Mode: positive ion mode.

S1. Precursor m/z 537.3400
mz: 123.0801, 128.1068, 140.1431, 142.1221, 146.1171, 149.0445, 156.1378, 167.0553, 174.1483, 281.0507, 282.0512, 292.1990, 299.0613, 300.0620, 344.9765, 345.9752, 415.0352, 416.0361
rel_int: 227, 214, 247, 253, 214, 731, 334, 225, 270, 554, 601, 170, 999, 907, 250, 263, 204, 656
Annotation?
By mass alone: 140.1431 C9H18N+. It comes off at 6.4 min.

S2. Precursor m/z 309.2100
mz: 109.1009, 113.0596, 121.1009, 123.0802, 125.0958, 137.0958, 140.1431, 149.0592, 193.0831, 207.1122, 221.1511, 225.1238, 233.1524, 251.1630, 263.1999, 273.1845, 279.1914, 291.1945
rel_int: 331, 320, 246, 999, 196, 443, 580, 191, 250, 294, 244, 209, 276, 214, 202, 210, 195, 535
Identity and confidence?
By mass alone: 140.1431 C9H18N+, 121.1009 C9H13+, 109.1009 C8H13+. It comes off at 6.5 min.

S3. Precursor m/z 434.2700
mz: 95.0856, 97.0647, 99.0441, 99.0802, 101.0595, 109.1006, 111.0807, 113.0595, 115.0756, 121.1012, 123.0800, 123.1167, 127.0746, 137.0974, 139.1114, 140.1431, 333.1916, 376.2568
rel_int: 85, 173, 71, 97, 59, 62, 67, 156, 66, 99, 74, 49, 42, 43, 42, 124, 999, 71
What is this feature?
By mass alone: 140.1431 C9H18N+, 121.1012 C9H13+, 115.0756 C6H11O2+, 111.0807 C7H11O+, 109.1006 C8H13+, 99.0441 C5H7O2+, 95.0856 C7H11+. It comes off at 6.5 min.

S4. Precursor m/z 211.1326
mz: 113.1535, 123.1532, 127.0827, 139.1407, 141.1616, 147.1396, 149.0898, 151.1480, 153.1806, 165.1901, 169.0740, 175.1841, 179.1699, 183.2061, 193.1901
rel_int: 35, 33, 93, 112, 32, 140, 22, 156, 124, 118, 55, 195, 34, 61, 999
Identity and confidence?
Composition C12H19O3+; not identified further. A better scan would help confirm this. Some main peaks are unassigned, so the spectrum may be mixed. It comes off at 6.5 min.

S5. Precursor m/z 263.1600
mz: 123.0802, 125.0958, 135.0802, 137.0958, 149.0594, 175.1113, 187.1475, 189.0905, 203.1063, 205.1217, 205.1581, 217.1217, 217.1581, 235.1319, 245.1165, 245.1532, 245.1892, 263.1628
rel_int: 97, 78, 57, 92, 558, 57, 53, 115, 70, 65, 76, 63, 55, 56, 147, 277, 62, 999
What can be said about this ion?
Unassigned. It comes off at 6.5 min.

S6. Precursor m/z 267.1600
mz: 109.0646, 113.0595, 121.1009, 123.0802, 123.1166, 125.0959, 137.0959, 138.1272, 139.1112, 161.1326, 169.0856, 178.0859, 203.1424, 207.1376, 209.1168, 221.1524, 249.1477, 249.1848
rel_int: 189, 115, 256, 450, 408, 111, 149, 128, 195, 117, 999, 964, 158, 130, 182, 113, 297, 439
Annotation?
C15H23O4+; most likely C15H22O4 as [M+H]+. No structure assigned. Estimated probability 0.83. It comes off at 6.5 min.
Peaks: m/z 109.0646 C7H9O+; m/z 113.0595 C6H9O2+; m/z 121.1009 C9H13+; m/z 123.0802 C8H11O+; m/z 123.1166 C9H15+; m/z 125.0959 C8H13O+; m/z 137.0959 C9H13O+; m/z 139.1112 C9H15O+; m/z 161.1326 C12H17+; m/z 169.0856 C9H13O3+ (loss of C6H10O); m/z 203.1424 C14H19O+ (loss of CH2O2 + H2O); m/z 207.1376 C13H19O2+ (loss of C2H4O2); m/z 209.1168 C12H17O3+ (loss of C3H6O); m/z 221.1524 C14H21O2+ (loss of CH2O2); m/z 249.1477 C15H21O3+ (loss of H2O)

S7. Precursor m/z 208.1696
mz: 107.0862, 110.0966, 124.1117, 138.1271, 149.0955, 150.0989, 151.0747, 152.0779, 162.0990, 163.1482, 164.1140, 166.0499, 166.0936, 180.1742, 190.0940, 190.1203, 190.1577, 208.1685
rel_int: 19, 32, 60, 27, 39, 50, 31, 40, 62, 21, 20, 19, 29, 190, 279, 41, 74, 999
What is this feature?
Best ion formula, uncertain: C13H22NO+. It comes off at 6.6 min.

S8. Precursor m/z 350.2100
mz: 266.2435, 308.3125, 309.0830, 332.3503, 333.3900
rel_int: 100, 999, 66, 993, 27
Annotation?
Best ion formula, uncertain: C23H28NO2+. A better scan would help confirm this. Some main peaks are unassigned, so the spectrum may be mixed. It comes off at 6.6 min.

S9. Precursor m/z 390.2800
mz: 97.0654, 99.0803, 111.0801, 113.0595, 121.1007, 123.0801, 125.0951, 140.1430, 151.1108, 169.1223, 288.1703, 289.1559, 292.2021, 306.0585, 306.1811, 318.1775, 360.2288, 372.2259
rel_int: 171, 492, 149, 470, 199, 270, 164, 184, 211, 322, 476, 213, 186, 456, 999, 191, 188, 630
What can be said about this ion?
By mass alone: 169.1223 C10H17O2+, 140.1430 C9H18N+, 121.1007 C9H13+, 97.0654 C6H9O+. It comes off at 6.6 min.

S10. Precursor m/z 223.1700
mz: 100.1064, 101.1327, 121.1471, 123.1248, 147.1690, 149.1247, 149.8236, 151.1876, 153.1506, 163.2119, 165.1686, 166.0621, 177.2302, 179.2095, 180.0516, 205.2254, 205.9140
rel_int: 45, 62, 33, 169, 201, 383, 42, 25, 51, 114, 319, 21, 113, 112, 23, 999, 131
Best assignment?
Composition C14H23O2+; not identified further. A better scan would help confirm this. Some main peaks are unassigned, so the spectrum may be mixed. It comes off at 6.6 min.

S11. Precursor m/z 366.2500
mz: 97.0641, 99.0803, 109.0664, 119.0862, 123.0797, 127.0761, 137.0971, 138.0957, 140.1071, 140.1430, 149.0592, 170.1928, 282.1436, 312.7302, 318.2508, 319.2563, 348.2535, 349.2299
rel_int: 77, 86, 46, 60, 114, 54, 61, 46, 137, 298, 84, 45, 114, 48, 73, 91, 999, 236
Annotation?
By mass alone: 140.1430 C9H18N+, 140.1071 C8H14NO+, 127.0761 C7H11O2+, 119.0862 C9H11+. It comes off at 6.7 min.

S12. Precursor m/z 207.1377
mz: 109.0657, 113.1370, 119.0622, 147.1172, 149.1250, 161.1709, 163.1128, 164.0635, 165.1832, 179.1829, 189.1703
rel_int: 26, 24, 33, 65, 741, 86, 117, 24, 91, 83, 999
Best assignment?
Composition C13H19O2+; not identified further. A better scan would help confirm this. Some main peaks are unassigned, so the spectrum may be mixed. It comes off at 6.7 min.

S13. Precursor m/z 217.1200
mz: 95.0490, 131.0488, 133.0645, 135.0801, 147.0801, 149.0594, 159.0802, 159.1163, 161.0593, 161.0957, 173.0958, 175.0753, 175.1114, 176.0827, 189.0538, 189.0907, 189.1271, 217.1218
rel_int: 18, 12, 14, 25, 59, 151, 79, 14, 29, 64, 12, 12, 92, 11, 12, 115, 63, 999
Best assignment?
C14H17O2+; most likely C14H16O2 as [M+H]+. No structure assigned. Estimated probability 0.75. It comes off at 6.7 min.
Peaks: m/z 95.0490 C6H7O+; m/z 131.0488 C9H7O+ (loss of C5H10O); m/z 133.0645 C9H9O+ (loss of C5H8O); m/z 135.0801 C9H11O+ (loss of C5H6O); m/z 147.0801 C10H11O+ (loss of C4H6O); m/z 149.0594 C9H9O2+ (loss of C5H8); m/z 159.0802 C11H11O+ (loss of C3H6O); m/z 159.1163 C12H15+ (loss of C2H2O2); m/z 161.0593 C10H9O2+ (loss of C4H8); m/z 161.0957 C11H13O+ (loss of C3H4O); m/z 173.0958 C12H13O+ (loss of C2H4O); m/z 175.0753 C11H11O2+ (loss of C3H6); m/z 175.1114 C12H15O+ (loss of C2H2O); m/z 189.0907 C12H13O2+ (loss of C2H4); m/z 189.1271 C13H17O+ (loss of CO); m/z 217.1218 C14H17O2+ (precursor)

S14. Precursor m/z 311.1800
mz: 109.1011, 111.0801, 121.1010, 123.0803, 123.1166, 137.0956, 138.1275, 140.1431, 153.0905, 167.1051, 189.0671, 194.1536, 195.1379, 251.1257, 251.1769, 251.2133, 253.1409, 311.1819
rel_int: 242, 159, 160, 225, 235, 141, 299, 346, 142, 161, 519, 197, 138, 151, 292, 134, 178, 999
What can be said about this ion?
By mass alone: 140.1431 C9H18N+, 138.1275 C9H16N+, 123.1166 C9H15+, 121.1010 C9H13+, 109.1011 C8H13+. It comes off at 6.7 min.

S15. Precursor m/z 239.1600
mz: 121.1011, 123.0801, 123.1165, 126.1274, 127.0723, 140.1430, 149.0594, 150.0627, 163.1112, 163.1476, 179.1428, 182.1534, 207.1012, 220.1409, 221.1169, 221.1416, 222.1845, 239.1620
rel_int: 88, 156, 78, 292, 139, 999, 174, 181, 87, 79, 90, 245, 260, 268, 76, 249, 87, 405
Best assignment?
No confident match or formula. It comes off at 6.8 min.

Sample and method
Organism: Homo sapiens
Mass spectrometer: LTQ Orbitrap Velos
Material: primary human airway epithelial cells
Method: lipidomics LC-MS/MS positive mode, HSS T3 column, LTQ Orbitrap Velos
Treatment: mock infection
Time: 12 h
Dataset: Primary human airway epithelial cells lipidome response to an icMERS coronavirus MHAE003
